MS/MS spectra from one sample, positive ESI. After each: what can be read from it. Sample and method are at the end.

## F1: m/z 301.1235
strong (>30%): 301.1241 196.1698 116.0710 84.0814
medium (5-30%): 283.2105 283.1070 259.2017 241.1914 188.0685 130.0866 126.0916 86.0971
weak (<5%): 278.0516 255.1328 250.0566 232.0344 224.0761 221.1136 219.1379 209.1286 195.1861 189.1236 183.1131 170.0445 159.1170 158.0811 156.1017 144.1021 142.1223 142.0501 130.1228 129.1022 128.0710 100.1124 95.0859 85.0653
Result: Low-mass fragments fit 159.1170 C12H15+, 142.0501 C6H8NO3+, 130.0866 C6H12NO2+, 128.0710 C6H10NO2+, 116.0710 C5H10NO2+, 100.1124 C6H14N+, 95.0859 C7H11+, 86.0971 C5H12N+, 84.0814 C5H10N+. Possible markers: 86.0971 (leucine or isoleucine immonium), 84.0814 (lysine or pipecolate immonium). No formula scored well. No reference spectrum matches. RT 3.4 min.

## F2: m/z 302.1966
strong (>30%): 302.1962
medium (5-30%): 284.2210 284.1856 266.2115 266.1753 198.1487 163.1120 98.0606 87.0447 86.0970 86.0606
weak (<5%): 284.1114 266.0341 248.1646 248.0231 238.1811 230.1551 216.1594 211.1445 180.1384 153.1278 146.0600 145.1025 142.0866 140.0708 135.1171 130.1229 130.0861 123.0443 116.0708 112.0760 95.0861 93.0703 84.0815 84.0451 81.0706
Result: Ion C15H28NO5+, likely [M+H]+ of C15H27NO5; structure open. Likely class: Carboxylic acids and derivatives. RT 3.4 min.
Assigned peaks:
81.0706 C6H9+
84.0451 C4H6NO+
84.0815 C5H10N+
86.0606 C4H8NO+
86.0970 C5H12N+
87.0447 C4H7O2+
93.0703 C7H9+
95.0861 C7H11+
98.0606 C5H8NO+
112.0760 C6H10NO+
116.0708 C5H10NO2+
123.0443 C7H7O2+
130.0861 C6H12NO2+
130.1229 C7H16NO+
135.1171 C10H15+
140.0708 C7H10NO2+
142.0866 C7H12NO2+
146.0600 C9H8NO+
153.1278 C10H17O+
163.1120 C11H15O+
180.1384 C11H18NO+
198.1487 C11H20NO2+
216.1594 C11H22NO3+ (C4H6O2 lost)
230.1551 C15H20NO+ (H8O4 lost)
238.1811 C14H24NO2+ (CH2O2 + H2O lost)
248.1646 C15H22NO2+ (3 H2O lost)
266.1753 C15H24NO3+ (2 H2O lost)
284.1856 C15H26NO4+ (H2O lost)
302.1962 precursor

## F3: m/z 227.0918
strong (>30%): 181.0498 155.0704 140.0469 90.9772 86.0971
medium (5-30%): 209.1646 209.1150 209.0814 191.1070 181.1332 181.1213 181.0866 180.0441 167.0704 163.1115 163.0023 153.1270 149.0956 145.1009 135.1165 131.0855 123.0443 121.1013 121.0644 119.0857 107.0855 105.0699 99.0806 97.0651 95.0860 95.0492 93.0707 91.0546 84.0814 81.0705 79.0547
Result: Precursor loses H2O to 209.0814, CH2O2 to 181.0866, C2H6O to 181.0498, C2H4O2 to 167.0704. Low-mass fragments fit 123.0443 C7H7O2+, 121.1013 C9H13+, 119.0857 C9H11+, 107.0855 C8H11+, 105.0699 C8H9+, 97.0651 C6H9O+, 95.0860 C7H11+, 93.0707 C7H9+, 91.0546 C7H7+, 84.0814 C5H10N+, 81.0705 C6H9+, 79.0547 C6H7+. No formula scored well. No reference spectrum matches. RT 3.4 min.

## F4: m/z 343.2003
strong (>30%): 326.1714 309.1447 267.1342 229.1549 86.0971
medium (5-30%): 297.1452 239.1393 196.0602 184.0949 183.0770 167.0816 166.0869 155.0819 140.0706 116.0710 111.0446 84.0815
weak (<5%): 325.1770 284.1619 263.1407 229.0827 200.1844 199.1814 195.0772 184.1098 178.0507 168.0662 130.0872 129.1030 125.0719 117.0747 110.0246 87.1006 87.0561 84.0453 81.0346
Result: Low-mass fragments fit 155.0819 C7H11N2O2+, 116.0710 C5H10NO2+, 111.0446 C6H7O2+, 86.0971 C5H12N+, 84.0815 C5H10N+. Possible markers: 86.0971 (leucine or isoleucine immonium). No formula scored well. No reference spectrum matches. RT 3.3 min.

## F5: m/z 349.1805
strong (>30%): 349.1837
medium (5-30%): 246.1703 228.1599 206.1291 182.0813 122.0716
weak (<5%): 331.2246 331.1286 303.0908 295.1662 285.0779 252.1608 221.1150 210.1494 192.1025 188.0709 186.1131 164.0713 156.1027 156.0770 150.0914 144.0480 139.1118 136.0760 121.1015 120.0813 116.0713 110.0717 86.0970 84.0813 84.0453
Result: Low-mass fragments fit 116.0713 C5H10NO2+, 86.0970 C5H12N+, 84.0813 C5H10N+. No formula scored well. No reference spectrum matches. RT 3.1 min.

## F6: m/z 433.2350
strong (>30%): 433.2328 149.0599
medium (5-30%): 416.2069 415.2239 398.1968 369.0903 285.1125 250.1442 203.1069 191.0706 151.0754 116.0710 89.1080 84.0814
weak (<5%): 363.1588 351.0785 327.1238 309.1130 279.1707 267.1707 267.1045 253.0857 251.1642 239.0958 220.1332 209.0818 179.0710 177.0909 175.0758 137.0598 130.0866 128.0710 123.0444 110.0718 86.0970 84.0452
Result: Precursor loses H2O to 415.2239, H2O + NH3 to 398.1968. Candidate ion formulas, none certain: C23H33N2O6+ (81% of fragment height). Under C23H33N2O6+: fragments: 416.2069 C23H30NO6+, 415.2239 C23H31N2O5+, 398.1968 C23H28NO5+, 285.1125 C17H17O4+, 279.1707 C15H23N2O3+, 267.1707 C14H23N2O3+, 251.1642 C15H23O3+, 250.1442 C14H20NO3+, 220.1332 C13H18NO2+, 209.0818 C11H13O4+, 203.1069 C13H15O2+, 191.0706 C11H11O3+, 177.0909 C11H13O2+, 175.0758 C11H11O2+, 151.0754 C9H11O2+, 149.0599 C9H9O2+, 137.0598 C8H9O2+, 130.0866 C6H12NO2+, 123.0444 C7H7O2+, 116.0710 C5H10NO2+, 89.1080 C4H13N2+, 86.0970 C5H12N+, 84.0814 C5H10N+, 84.0452 C4H6NO+. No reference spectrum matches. RT 3.3 min.

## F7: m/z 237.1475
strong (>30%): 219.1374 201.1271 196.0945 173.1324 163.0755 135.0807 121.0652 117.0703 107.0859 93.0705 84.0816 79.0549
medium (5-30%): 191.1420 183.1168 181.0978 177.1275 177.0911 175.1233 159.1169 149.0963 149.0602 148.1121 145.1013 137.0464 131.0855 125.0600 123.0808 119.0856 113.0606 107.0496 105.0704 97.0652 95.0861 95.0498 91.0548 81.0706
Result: Precursor loses H2O to 219.1374, 2 H2O to 201.1271, CH2O2 to 191.1420, CH2O2 + H2O to 173.1324. Low-mass fragments fit 173.1324 C13H17+, 159.1169 C12H15+, 145.1013 C11H13+, 135.0807 C9H11O+, 131.0855 C10H11+, 125.0600 C7H9O2+, 123.0808 C8H11O+, 121.0652 C8H9O+, 119.0856 C9H11+, 117.0703 C9H9+, 113.0606 C6H9O2+, 107.0859 C8H11+, 107.0496 C7H7O+, 105.0704 C8H9+, 97.0652 C6H9O+, 95.0861 C7H11+, 95.0498 C6H7O+, 93.0705 C7H9+, 91.0548 C7H7+, 84.0816 C5H10N+, 81.0706 C6H9+, 79.0549 C6H7+. Possible markers: 91.0548 (benzyl or tropylium), 84.0816 (lysine or pipecolate immonium). No formula scored well. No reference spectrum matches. RT 3.2 min.

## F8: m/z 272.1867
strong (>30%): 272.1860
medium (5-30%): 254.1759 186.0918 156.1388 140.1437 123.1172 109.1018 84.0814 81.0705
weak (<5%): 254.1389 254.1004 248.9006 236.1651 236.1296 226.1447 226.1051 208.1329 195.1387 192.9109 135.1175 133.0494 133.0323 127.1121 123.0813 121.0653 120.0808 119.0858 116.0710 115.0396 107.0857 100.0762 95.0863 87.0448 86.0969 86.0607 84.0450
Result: Best ion formula, uncertain: C14H26NO4+. RT 3.2 min.
Assigned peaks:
81.0705 C6H9+
84.0450 C4H6NO+
84.0814 C5H10N+
86.0607 C4H8NO+
86.0969 C5H12N+
87.0448 C4H7O2+
95.0863 C7H11+
100.0762 C5H10NO+
107.0857 C8H11+
109.1018 C8H13+
115.0396 C5H7O3+
116.0710 C5H10NO2+
119.0858 C9H11+
120.0808 C8H10N+
121.0653 C8H9O+
123.0813 C8H11O+
123.1172 C9H15+
127.1121 C8H15O+
133.0494 C5H9O4+
135.1175 C10H15+
140.1437 C9H18N+
156.1388 C9H18NO+
195.1387 C12H19O2+ (C2H7NO2 lost)
208.1329 C12H18NO2+ (C2H8O2 lost)
226.1447 C12H20NO3+ (C2H6O lost)
236.1651 C14H22NO2+ (2 H2O lost)
254.1759 C14H24NO3+ (H2O lost)
272.1860 precursor

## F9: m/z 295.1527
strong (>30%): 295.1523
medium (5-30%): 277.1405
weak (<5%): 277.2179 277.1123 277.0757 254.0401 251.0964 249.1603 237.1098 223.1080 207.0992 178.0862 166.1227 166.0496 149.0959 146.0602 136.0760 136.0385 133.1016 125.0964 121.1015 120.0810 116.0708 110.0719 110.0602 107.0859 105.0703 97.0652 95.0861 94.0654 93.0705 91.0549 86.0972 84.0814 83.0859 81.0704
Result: Precursor loses C6H10O4 to 149.0959. Low-mass fragments fit 136.0760 C8H10NO+, 133.1016 C10H13+, 125.0964 C8H13O+, 121.1015 C9H13+, 120.0810 C8H10N+, 116.0708 C5H10NO2+, 107.0859 C8H11+, 105.0703 C8H9+, 97.0652 C6H9O+, 95.0861 C7H11+, 94.0654 C6H8N+, 93.0705 C7H9+, 91.0549 C7H7+, 86.0972 C5H12N+, 84.0814 C5H10N+, 83.0859 C6H11+, 81.0704 C6H9+. Possible markers: 120.0810 (phenylalanine immonium), 86.0972 (leucine or isoleucine immonium), 84.0814 (lysine or pipecolate immonium). No formula scored well. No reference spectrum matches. RT 3.4 min.

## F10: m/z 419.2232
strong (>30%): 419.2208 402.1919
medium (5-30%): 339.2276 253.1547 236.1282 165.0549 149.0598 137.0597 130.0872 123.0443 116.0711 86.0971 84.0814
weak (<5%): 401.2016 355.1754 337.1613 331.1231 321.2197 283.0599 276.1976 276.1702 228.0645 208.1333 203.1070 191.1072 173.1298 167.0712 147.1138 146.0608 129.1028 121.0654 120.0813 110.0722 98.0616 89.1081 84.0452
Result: Low-mass fragments fit 167.0712 C9H11O3+, 130.0872 C6H12NO2+, 129.1028 C6H13N2O+, 123.0443 C7H7O2+, 121.0654 C8H9O+, 120.0813 C8H10N+, 116.0711 C5H10NO2+, 89.1081 C4H13N2+, 86.0971 C5H12N+, 84.0814 C5H10N+, 84.0452 C4H6NO+. Possible markers: 86.0971 (leucine or isoleucine immonium), 84.0814 (lysine or pipecolate immonium). No formula scored well. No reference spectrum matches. RT 3.4 min.

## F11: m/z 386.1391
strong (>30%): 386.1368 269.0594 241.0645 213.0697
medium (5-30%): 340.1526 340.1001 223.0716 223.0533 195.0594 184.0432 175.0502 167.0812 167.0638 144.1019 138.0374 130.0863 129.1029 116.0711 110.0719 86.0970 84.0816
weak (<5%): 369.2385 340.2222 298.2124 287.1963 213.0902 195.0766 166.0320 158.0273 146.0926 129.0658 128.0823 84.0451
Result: Low-mass fragments fit 129.1029 C6H13N2O+, 116.0711 C5H10NO2+, 86.0970 C5H12N+, 84.0816 C5H10N+. Possible markers: 86.0970 (leucine or isoleucine immonium). Candidate ion formulas, none certain: C16H24N3O6S+ (100% of fragment height). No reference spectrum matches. RT 3.2 min.

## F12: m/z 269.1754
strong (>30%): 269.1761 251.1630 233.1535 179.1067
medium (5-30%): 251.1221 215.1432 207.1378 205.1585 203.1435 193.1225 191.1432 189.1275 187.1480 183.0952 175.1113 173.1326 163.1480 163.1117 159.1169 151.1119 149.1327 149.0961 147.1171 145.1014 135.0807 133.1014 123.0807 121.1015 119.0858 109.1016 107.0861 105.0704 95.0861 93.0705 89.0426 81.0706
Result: Precursor loses 2 H2O to 233.1535, 3 H2O to 215.1432, CH2O2 + H2O to 205.1585. Low-mass fragments fit 163.1480 C12H19+, 149.1327 C11H17+, 147.1171 C11H15+, 133.1014 C10H13+, 123.0807 C8H11O+, 121.1015 C9H13+, 119.0858 C9H11+, 109.1016 C8H13+, 107.0861 C8H11+, 105.0704 C8H9+, 95.0861 C7H11+, 93.0705 C7H9+, 81.0706 C6H9+. No formula scored well. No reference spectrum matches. RT 3.3 min.

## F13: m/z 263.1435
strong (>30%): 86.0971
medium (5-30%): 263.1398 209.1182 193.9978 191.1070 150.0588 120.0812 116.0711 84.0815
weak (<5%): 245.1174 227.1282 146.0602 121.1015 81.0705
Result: Ion C11H23N2O3S+, likely [M+H]+ of C11H22N2O3S; structure open. Likely class: Carboxylic acids and derivatives. A better scan would help confirm this. RT 3.5 min.
Candidates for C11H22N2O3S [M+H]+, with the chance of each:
0.14 Leu-met, CSCCC(NC(=O)C(N)CC(C)C)C(=O)O
0.06 H-Ile-Met-OH, CCC(C)C(N)C(=O)NC(CCSC)C(=O)O
0.80 not listed
Assigned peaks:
81.0705 C6H9+
84.0815 C5H10N+
86.0971 C5H12N+
116.0711 C5H10NO2+
120.0812 C8H10N+
150.0588 C5H12NO2S+
263.1398 precursor

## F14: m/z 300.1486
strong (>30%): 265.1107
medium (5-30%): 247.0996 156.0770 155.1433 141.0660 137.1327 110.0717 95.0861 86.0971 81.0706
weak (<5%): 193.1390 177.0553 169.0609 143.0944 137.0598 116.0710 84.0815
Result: Best ion formula, uncertain: C11H26NO6S+. RT 3.3 min.
Assigned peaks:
81.0706 C6H9+
95.0861 C7H11+
137.1327 C10H17+
155.1433 C10H19O+
247.0996 C11H19O4S+ (2 H2O + NH3 lost)
265.1107 C11H21O5S+ (H2O + NH3 lost)

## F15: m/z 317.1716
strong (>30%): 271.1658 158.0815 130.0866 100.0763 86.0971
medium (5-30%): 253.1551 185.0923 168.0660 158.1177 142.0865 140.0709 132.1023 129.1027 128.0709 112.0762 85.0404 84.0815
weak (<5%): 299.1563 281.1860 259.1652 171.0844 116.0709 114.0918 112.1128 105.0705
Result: Best ion formula, uncertain: C14H25N2O6+. Likely class: Carboxylic acids and derivatives. RT 3.2 min.
Assigned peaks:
84.0815 C5H10N+
85.0404 C3H5N2O+
86.0971 C5H12N+
100.0763 C5H10NO+
112.0762 C6H10NO+
116.0709 C5H10NO2+
128.0709 C6H10NO2+
129.1027 C6H13N2O+
130.0866 C6H12NO2+
132.1023 C6H14NO2+
140.0709 C7H10NO2+
142.0865 C7H12NO2+
158.0815 C7H12NO3+
158.1177 C8H16NO2+
168.0660 C8H10NO3+
185.0923 C8H13N2O3+
253.1551 C13H21N2O3+ (CH2O2 + H2O lost)
271.1658 C13H23N2O4+ (CH2O2 lost)

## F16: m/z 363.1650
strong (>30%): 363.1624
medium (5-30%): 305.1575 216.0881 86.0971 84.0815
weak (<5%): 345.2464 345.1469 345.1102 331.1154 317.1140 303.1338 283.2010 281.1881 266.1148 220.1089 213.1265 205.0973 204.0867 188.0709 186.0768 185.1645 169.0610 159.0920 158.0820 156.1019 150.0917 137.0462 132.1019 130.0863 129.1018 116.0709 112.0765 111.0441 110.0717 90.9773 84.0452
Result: Low-mass fragments fit 159.0920 C10H11N2+, 116.0709 C5H10NO2+, 86.0971 C5H12N+, 84.0815 C5H10N+, 84.0452 C4H6NO+. Possible markers: 86.0971 (leucine or isoleucine immonium), 84.0815 (lysine or pipecolate immonium). No formula scored well. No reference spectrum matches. RT 3.2 min.

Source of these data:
Species: Mus musculus
Mass spectrometer: Q Exactive
Study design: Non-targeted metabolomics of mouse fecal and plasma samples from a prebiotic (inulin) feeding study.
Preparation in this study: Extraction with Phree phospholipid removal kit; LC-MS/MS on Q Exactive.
Treatment: inulin prebiotic
Extract: Phree phospholipid removal kit
Material: feces
Study: Plasma and Fecal Samples
